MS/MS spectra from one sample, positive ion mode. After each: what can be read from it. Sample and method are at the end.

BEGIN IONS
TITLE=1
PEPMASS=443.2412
85.101 3
95.085 7 C7H11+
98.984 12 H4O4P+
109.101 3
155.010 8 C3H8O5P+
173.021 3
197.191 3
271.227 100 C16H31O3+
272.230 16
368.993 6
407.218 4
END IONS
Likely the lipid LPG 13:0 (C19H39O9P, [M+H]+). Confidence 0.77. tR 10.5 min.

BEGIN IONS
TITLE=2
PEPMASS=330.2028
70.065 13 C4H8N+
72.044 9 C3H6NO+
72.081 14 C4H10N+
84.045 5 C4H6NO+
84.081 9 C5H10N+
86.061 5 C4H8NO+
86.097 58 C5H12N+
100.112 14 C6H14N+
118.086 11 C5H12NO2+
120.081 19 C8H10N+
128.107 100 C7H14NO+
129.108 16
139.123 5 C8H15N2+
157.133 4
171.113 5 C8H15N2O2+
185.129 4 C9H17N2O2+
217.117 5 C9H17N2O4+
330.205 5 precursor
END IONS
Ion C15H28N3O5+, likely [M+H]+ of C15H27N3O5; structure open. Confidence 0.85. tR 5.4 min.

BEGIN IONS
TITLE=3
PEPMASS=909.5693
148.087 3 C8H10N3+
311.258 10 C19H35O3+
312.261 13
313.264 8 C21H33N2+
314.267 3
452.276 3
453.279 4
454.283 5
455.284 3
476.349 15
477.352 5
529.377 3
547.385 15
548.388 5
719.470 4
891.552 10 C44H75N8O11+
892.558 6
909.564 100 precursor
END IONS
Best ion formula, uncertain: C44H77N8O12+. Confidence 0.63. tR 11.6 min.
Candidates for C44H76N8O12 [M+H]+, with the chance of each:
- 0.10 CCCCCCCC=CCCCCCCCC(=O)NC(Cc1cnc[nH]1)C(O)CC(O)CC(=O)NC(C)C(=O)NC(CCCN(O)C(C)=O)C(=O)NC(CCCN(O)C(C)=O)C(=O)O (in silico)
- 0.90 other

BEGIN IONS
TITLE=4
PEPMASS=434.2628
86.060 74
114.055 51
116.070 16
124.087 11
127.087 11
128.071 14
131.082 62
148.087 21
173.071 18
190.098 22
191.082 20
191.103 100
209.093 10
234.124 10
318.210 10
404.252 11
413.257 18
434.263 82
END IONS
Losses from the precursor: CH2O to 404.252. Low-mass fragments fit 131.082 C5H11N2O2+, 128.071 C6H10NO2+, 127.087 C6H11N2O+, 124.087 C6H10N3+, 116.070 C5H10NO2+, 114.055 C5H8NO2+, 86.060 C4H8NO+. tR 10.4 min.

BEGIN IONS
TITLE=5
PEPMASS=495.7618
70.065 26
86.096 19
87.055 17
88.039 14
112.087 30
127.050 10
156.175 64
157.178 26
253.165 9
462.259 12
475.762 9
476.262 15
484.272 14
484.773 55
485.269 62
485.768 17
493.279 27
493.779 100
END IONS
Low-mass fragments fit 156.175 C10H22N+, 127.050 C5H7N2O2+, 112.087 C5H10N3+, 88.039 C3H6NO2+, 87.055 C3H7N2O+, 86.096 C5H12N+, 70.065 C4H8N+. tR 8.2 min.

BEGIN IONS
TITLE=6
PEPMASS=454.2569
83.085 8 C6H11+
95.086 6 C7H11+
98.985 5 H4O4P+
109.100 7
110.071 10
117.055 7 C5H9O3+
283.227 100 C17H31O3+
284.232 13
313.237 6 C18H33O4+
452.310 10
454.256 8 precursor
END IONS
Best ion formula, uncertain: C20H41NO8P+. Confidence 0.59. tR 10.3 min.

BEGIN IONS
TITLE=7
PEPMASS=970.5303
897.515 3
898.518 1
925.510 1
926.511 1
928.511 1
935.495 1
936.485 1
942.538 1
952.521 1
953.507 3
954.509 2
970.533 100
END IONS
Losses from the precursor: NH3 to 953.507, H2O to 952.521, CO to 942.538, CH3NO to 925.510. tR 7.7 min.

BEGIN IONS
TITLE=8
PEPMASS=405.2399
81.070 8 C6H9+
83.085 8 C6H11+
93.070 6 C7H9+
95.086 15 C7H11+
98.984 38 H4O4P+
109.101 5 C8H13+
121.100 7
135.117 8 C10H15+
155.010 100 C3H8O5P+
233.226 10 C17H29+
251.237 38 C17H31O+
252.239 6
END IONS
Best ion formula, uncertain: C20H38O6P+. Confidence 0.64. tR 12.9 min.
Candidates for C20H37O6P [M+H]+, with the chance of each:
- 0.18 CCCCCCC1CC1CCCCCCCC(=O)OCC1COP(=O)(O)O1
- 0.09 CCCCCCCC=CCCCCCCCC(=O)OCC1COP(=O)(O)O1 (in silico)
- 0.73 other

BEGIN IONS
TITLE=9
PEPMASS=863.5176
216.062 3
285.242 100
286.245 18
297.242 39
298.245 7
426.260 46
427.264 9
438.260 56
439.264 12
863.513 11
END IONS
Best ion formula, uncertain: C39H72N7O14+. The selected precursor is its M+1 isotope peak. Confidence 0.64. tR 11.3 min.

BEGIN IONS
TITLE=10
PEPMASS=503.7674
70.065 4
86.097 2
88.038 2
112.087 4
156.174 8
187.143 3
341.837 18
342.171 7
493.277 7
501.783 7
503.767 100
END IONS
Low-mass fragments fit 156.174 C10H22N+, 112.087 C5H10N3+, 86.097 C5H12N+, 70.065 C4H8N+. tR 8.2 min.

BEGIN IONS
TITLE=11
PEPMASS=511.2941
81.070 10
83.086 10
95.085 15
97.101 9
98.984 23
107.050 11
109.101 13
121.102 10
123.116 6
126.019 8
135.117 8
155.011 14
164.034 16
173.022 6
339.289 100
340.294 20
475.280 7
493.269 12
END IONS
Low-mass fragments fit 135.117 C10H15+, 126.019 C5H4NO3+, 123.116 C9H15+, 121.102 C9H13+, 109.101 C8H13+, 107.050 C7H7O+, 97.101 C7H13+, 95.085 C7H11+, 83.086 C6H11+, 81.070 C6H9+. tR 12.8 min.

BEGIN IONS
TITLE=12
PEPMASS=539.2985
81.070 9 C6H9+
83.085 14 C6H11+
93.069 7 C7H9+
95.086 18 C7H11+
97.101 9 C7H13+
109.102 11 C8H13+
111.117 6 C8H15+
116.071 58
117.055 48 C5H9O3+
121.101 12 C9H13+
134.081 6
135.117 13 C10H15+
149.132 7 C11H17+
325.273 47 C20H37O3+
326.277 10
367.284 100 C22H39O4+
368.287 27
503.277 7 C25H44O8P+
END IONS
Best ion formula, uncertain: C25H48O10P+. tR 12.8 min.

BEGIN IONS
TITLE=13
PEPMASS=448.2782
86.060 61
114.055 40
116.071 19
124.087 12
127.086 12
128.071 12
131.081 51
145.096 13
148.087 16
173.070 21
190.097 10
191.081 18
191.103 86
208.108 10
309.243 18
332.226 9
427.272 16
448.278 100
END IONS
Low-mass fragments fit 148.087 C8H10N3+, 145.096 C6H13N2O2+, 131.081 C5H11N2O2+, 128.071 C6H10NO2+, 124.087 C6H10N3+, 116.071 C5H10NO2+, 114.055 C5H8NO2+, 86.060 C4H8NO+. tR 11.2 min.

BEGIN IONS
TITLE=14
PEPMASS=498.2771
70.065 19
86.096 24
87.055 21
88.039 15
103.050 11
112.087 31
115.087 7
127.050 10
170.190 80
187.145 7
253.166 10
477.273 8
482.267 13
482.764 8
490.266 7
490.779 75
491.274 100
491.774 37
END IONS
Low-mass fragments fit 170.190 C11H24N+, 127.050 C5H7N2O2+, 115.087 C5H11N2O+, 112.087 C5H10N3+, 103.050 C3H7N2O2+, 88.039 C3H6NO2+, 87.055 C3H7N2O+, 86.096 C5H12N+, 70.065 C4H8N+. tR 8.9 min.

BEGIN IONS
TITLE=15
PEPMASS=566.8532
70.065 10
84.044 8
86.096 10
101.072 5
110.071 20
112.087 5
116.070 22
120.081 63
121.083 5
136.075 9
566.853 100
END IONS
Low-mass fragments fit 120.081 C8H10N+, 116.070 C5H10NO2+, 112.087 C5H10N3+, 110.071 C5H8N3+, 86.096 C5H12N+, 84.044 C4H6NO+, 70.065 C4H8N+. tR 10.2 min.

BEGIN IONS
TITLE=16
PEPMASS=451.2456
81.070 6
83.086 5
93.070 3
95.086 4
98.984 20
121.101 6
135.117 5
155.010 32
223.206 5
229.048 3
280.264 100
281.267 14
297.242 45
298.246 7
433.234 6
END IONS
Best ion formula, uncertain: C21H40O8P+. tR 10.6 min.

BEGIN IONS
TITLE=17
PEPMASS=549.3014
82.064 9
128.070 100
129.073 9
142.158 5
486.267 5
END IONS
Low-mass fragments fit 142.158 C9H20N+, 82.064 C5H8N+. tR 7.6 min.

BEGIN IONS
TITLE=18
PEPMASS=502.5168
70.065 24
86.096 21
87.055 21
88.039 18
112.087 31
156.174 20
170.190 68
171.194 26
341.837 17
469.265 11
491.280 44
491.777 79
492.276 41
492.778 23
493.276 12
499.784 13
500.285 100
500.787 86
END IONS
Low-mass fragments fit 170.190 C11H24N+, 156.174 C10H22N+, 112.087 C5H10N3+, 88.039 C3H6NO2+, 87.055 C3H7N2O+, 86.096 C5H12N+, 70.065 C4H8N+. tR 8.9 min.

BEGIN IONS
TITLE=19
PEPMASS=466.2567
85.101 13 C6H13+
95.085 11 C7H11+
98.983 16 H4O4P+
109.101 12 C8H13+
113.096 24 C7H13O+
125.096 16 C8H13O+
141.127 33 C9H17O+
155.107 37 C9H15O2+
223.206 17 C15H27O+
251.202 13
309.242 12 C19H33O3+
325.236 82 C19H33O4+
326.239 13
345.993 24
405.204 48 C19H34O7P+
423.213 24 C19H36O8P+
448.245 14 C21H39NO7P+
466.256 100 precursor
END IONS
Likely the lipid PE 16:1 (C21H40NO8P, [M+H]+). Confidence 0.74. tR 9.7 min.

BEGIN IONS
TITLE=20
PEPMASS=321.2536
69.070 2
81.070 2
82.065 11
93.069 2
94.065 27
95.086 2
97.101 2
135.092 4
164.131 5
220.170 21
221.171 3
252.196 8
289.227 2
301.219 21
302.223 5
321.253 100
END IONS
Low-mass fragments fit 135.092 C8H11N2+, 97.101 C7H13+, 95.086 C7H11+, 94.065 C6H8N+, 93.069 C7H9+, 82.065 C5H8N+, 81.070 C6H9+, 69.070 C5H9+. tR 11.6 min.

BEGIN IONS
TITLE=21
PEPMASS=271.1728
67.053 20 C5H7+
79.054 17 C6H7+
81.070 44 C6H9+
93.069 15 C7H9+
95.086 75 C7H11+
104.070 34
107.086 14 C8H11+
109.101 24 C8H13+
121.101 19 C9H13+
271.173 100 precursor
END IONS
Best ion formula, uncertain: C15H27O2S+. Confidence 0.78. tR 11.0 min.

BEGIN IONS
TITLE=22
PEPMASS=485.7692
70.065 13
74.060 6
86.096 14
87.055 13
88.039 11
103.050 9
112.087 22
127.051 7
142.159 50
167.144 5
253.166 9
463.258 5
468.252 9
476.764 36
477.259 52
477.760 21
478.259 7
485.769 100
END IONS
Low-mass fragments fit 167.144 C11H19O+, 142.159 C9H20N+, 127.051 C5H7N2O2+, 112.087 C5H10N3+, 103.050 C3H7N2O2+, 88.039 C3H6NO2+, 87.055 C3H7N2O+, 86.096 C5H12N+, 74.060 C3H8NO+, 70.065 C4H8N+. tR 6.7 min.

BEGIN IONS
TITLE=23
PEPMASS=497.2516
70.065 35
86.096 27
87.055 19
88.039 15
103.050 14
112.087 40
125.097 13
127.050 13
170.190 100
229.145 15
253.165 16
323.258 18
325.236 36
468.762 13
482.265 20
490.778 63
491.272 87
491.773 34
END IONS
Low-mass fragments fit 170.190 C11H24N+, 127.050 C5H7N2O2+, 125.097 C8H13O+, 112.087 C5H10N3+, 103.050 C3H7N2O2+, 88.039 C3H6NO2+, 87.055 C3H7N2O+, 86.096 C5H12N+, 70.065 C4H8N+. tR 9.7 min.

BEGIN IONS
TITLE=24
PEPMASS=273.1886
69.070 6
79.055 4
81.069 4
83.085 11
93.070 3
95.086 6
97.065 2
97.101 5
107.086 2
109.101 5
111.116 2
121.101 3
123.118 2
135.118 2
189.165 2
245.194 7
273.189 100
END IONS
Ranked ion formulas (unconfirmed): C15H29O2S+ (86% of fragment height). If C15H29O2S+: main product ions: 245.194 C14H29OS+, 135.118 C10H15+, 121.101 C9H13+, 111.116 C8H15+, 109.101 C8H13+, 107.086 C8H11+, 97.101 C7H13+, 97.065 C6H9O+, 95.086 C7H11+, 93.070 C7H9+, 83.085 C6H11+, 81.069 C6H9+, 79.055 C6H7+, 69.070 C5H9+. Losses from the precursor: CO to 245.194. tR 12.1 min.

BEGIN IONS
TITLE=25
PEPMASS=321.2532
82.065 10 C5H8N+
84.081 5 C5H10N+
94.065 25 C6H8N+
220.170 17 C14H22NO+
238.180 15 C14H24NO2+
321.253 100 precursor
END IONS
Best ion formula, uncertain: C19H33N2O2+. Confidence 0.82. tR 9.7 min.

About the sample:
Organism or sample type: Pseudoalteromonas
MS platform: impact II
Material: bacterial culture from coral isolate
Extract: dried (lyophilized) material
Repository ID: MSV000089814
